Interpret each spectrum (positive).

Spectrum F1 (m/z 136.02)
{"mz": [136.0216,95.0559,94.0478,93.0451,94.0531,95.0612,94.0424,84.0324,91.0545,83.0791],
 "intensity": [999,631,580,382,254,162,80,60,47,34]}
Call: Formula: undetermined. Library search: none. Elutes at 0.1 min.

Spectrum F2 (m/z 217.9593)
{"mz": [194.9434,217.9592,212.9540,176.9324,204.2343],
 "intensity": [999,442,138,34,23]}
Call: Likely inorganic or metal-containing ion. (p = 0.80). Elutes at 0.4 min.

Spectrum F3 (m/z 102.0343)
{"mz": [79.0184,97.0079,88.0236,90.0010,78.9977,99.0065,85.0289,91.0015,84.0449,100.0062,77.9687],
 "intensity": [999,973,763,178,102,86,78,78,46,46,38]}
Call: Formula: undetermined. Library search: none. Elutes at 0.4 min.

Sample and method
Sample origin: Homo sapiens
Instrument: Q Exactive
Sample metadata: method: Q Exactive; material: feces
Data set: AMG SeedGrant
Repository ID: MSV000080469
